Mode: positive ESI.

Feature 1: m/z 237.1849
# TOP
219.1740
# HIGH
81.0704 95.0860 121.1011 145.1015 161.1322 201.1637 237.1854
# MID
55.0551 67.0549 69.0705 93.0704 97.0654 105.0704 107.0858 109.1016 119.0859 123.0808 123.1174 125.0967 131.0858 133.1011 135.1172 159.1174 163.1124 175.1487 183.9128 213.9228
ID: C15H25O2+; most likely C15H24O2 as [M+H]+. No structure assigned. (p = 0.82). tR 6.0 min.
Fragment ions: 55.0551 C4H7+; 67.0549 C5H7+; 69.0705 C5H9+; 81.0704 C6H9+; 93.0704 C7H9+; 95.0860 C7H11+; 97.0654 C6H9O+; 105.0704 C8H9+; 107.0858 C8H11+; 109.1016 C8H13+; 119.0859 C9H11+; 121.1011 C9H13+; 123.0808 C8H11O+; 123.1174 C9H15+; 125.0967 C8H13O+; 133.1011 C10H13+; 135.1172 C10H15+; 159.1174 C12H15+ loss of C3H10O2; 161.1322 C12H17+ loss of C3H8O2; 163.1124 C11H15O+ loss of C4H10O; 175.1487 C13H19+ loss of C2H6O2; 201.1637 C15H21+ loss of 2 H2O; 219.1740 C15H23O+ loss of H2O; 237.1854 precursor

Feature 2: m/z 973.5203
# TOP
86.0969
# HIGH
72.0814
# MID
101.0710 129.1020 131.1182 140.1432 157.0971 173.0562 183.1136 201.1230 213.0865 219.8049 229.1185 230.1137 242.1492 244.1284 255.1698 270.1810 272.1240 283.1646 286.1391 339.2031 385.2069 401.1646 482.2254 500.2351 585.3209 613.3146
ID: By mass alone: 173.0562 C6H9N2O4+, 157.0971 C7H13N2O2+, 131.1182 C6H15N2O+, 101.0710 C4H9N2O+, 86.0969 C5H12N+, 72.0814 C4H10N+. tR 5.7 min.

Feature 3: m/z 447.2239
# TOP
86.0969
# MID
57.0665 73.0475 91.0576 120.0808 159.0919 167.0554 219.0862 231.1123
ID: Formula candidates: C22H31N4O6+, score 0.32. By mass alone: 159.0919 C10H11N2+, 120.0808 C8H10N+, 86.0969 C5H12N+. tR 6.0 min.

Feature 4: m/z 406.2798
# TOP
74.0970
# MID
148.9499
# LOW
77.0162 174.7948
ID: Best ion formula, uncertain: C20H40NO7+. (p = 0.53). tR 5.6 min.
Fragment ions: 74.0970 C4H12N+

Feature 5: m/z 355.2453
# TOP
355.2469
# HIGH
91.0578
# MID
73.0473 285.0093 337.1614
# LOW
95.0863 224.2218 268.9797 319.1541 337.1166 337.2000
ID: Likely siloxane background ion. (p = 0.95). tR 5.5 min.

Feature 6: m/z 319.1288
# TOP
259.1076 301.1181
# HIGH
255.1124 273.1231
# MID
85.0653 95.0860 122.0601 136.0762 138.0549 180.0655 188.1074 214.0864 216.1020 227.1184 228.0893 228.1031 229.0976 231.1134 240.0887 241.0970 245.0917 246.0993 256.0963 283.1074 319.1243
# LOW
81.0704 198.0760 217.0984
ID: C16H19N2O5+; most likely C16H18N2O5 as [M+H]+. No structure assigned. (p = 0.90). tR 5.6 min.
Fragment ions: 81.0704 C6H9+; 85.0653 C5H9O+; 95.0860 C7H11+; 122.0601 C7H8NO+; 136.0762 C8H10NO+; 138.0549 C7H8NO2+; 180.0655 C9H10NO3+; 188.1074 C12H14NO+; 198.0760 C9H12NO4+; 214.0864 C13H12NO2+; 216.1020 C13H14NO2+; 217.0984 C12H13N2O2+; 227.1184 C14H15N2O+ loss of C2H4O4; 228.1031 C14H14NO2+ loss of C2H5NO3; 229.0976 C13H13N2O2+ loss of C3H6O3; 231.1134 C13H15N2O2+ loss of C3H4O3; 241.0970 C14H13N2O2+ loss of C2H6O3; 245.0917 C13H13N2O3+ loss of C3H6O2; 255.1124 C15H15N2O2+ loss of CH2O2 + H2O; 259.1076 C14H15N2O3+ loss of C2H4O2; 273.1231 C15H17N2O3+ loss of CH2O2; 283.1074 C16H15N2O3+ loss of 2 H2O; 301.1181 C16H17N2O4+ loss of H2O

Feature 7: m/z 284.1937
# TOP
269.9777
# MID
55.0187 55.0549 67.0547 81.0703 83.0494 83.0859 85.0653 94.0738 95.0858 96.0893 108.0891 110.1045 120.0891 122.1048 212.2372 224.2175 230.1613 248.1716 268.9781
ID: By mass alone: 85.0653 C5H9O+, 83.0859 C6H11+, 83.0494 C5H7O+, 81.0703 C6H9+, 67.0547 C5H7+. tR 5.9 min.

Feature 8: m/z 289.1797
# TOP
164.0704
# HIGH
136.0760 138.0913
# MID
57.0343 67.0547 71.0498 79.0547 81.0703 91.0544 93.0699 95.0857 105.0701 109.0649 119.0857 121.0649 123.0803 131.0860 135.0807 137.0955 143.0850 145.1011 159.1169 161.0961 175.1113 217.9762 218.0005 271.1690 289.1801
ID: Best ion formula, uncertain: C18H25O3+. Some main peaks are unassigned, so the spectrum may be mixed. tR 5.7 min.

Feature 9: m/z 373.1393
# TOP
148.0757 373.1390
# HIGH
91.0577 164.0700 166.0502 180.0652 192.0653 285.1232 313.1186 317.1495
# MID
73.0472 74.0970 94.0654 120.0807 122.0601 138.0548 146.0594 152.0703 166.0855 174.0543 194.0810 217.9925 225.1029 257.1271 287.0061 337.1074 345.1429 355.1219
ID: Best ion formula, uncertain: C19H21N2O6+. (p = 0.56). tR 5.8 min.
Fragment ions: 74.0970 C4H12N+; 94.0654 C6H8N+; 120.0807 C8H10N+; 122.0601 C7H8NO+; 138.0548 C7H8NO2+; 146.0594 C9H8NO+; 148.0757 C9H10NO+; 152.0703 C8H10NO2+; 164.0700 C9H10NO2+; 166.0502 C8H8NO3+; 180.0652 C9H10NO3+; 192.0653 C10H10NO3+; 194.0810 C10H12NO3+; 225.1029 C14H13N2O+; 285.1232 C16H17N2O3+ loss of C3H4O3; 313.1186 C17H17N2O4+ loss of C2H4O2; 317.1495 C17H21N2O4+ loss of C2O2; 373.1390 precursor

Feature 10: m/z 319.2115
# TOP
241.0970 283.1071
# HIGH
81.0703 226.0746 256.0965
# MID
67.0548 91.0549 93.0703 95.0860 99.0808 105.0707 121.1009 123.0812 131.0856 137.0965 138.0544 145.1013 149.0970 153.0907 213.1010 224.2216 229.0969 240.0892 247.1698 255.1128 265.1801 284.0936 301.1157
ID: Losses from the precursor: 3 H2O to 265.1801. By mass alone: 123.0812 C8H11O+, 99.0808 C6H11O+, 95.0860 C7H11+, 93.0703 C7H9+, 91.0549 C7H7+, 81.0703 C6H9+, 67.0548 C5H7+. tR 5.8 min.

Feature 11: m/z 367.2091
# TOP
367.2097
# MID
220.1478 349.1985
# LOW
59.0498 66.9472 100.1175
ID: Best ion formula, uncertain: C18H32NaO6+. tR 5.9 min.

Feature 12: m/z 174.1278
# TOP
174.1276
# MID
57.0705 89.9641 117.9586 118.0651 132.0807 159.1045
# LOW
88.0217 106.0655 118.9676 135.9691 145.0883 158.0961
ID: [M+H]+ of C12H15N; best candidate, uncertain: 2,2,4-Trimethyl-1,2-dihydroquinoline, CC1=CC(C)(C)Nc2ccccc21. (p = 0.64). tR 5.9 min.
Fragment ions: 57.0705 C4H9+; 106.0655 C7H8N+ loss of C5H8; 118.0651 C8H8N+ loss of C4H8; 132.0807 C9H10N+ loss of C3H6; 145.0883 C10H11N+•; 158.0961 C11H12N+ loss of CH4; 159.1045 C11H13N+•; 174.1276 precursor
Candidates for C12H15N [M+H]+, with the chance of each: 0.64 2,2,4-Trimethyl-1,2-dihydroquinoline, CC1=CC(C)(C)Nc2ccccc21; 0.06 3-tert-butyl-1H-indole, CC(C)(C)c1c[nH]c2ccccc12; 0.04 2-tert-butyl-3H-indole, CC(C)(C)C1=Nc2ccccc2C1; 0.26 none of these

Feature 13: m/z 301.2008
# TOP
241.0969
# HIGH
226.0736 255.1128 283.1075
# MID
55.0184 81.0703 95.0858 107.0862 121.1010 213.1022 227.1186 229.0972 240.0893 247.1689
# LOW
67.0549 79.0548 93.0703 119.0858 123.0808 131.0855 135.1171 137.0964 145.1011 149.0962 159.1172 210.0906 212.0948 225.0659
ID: By mass alone: 121.1010 C9H13+, 107.0862 C8H11+, 95.0858 C7H11+, 81.0703 C6H9+, 55.0184 C3H3O+. tR 5.8 min.

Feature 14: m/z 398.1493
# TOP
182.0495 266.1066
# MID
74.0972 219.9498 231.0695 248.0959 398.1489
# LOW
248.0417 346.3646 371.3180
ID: [M+H]+ of C16H23N5O5S, probably 2-Methylthioribosyl-trans-zeatin, CSc1nc(NCC=C(C)CO)c2ncn(C3OC(CO)C(O)C3O)c2n1. (p = 0.70). tR 6.0 min.
Fragment ions: 74.0972 C4H12N+; 248.0959 C10H18NO4S+; 266.1066 C10H20NO5S+; 398.1489 precursor
Candidates for C16H23N5O5S [M+H]+, with the chance of each: 0.70 2-Methylthioribosyl-trans-zeatin, CSc1nc(NCC=C(C)CO)c2ncn(C3OC(CO)C(O)C3O)c2n1; 0.30 none of these

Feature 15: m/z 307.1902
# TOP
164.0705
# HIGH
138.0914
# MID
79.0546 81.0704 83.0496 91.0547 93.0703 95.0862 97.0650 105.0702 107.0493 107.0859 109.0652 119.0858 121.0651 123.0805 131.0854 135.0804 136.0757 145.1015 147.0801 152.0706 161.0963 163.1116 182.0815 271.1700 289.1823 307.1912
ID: Best ion formula, uncertain: C18H27O4+. This ion alone may not settle the call. Some main peaks are unassigned, so the spectrum may be mixed. tR 5.8 min.

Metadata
Source: Nostoc sp. PCC 7120
Mass spectrometer: Q Exactive HF
Study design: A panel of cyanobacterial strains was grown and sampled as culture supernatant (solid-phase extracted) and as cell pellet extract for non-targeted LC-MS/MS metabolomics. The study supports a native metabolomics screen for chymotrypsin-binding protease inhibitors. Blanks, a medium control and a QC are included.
Material: culture supernatant (SPE)
Method: C18 reverse phase, positive ESI, Q Exactive HF
Extract: solid-phase extraction of supernatant
Title: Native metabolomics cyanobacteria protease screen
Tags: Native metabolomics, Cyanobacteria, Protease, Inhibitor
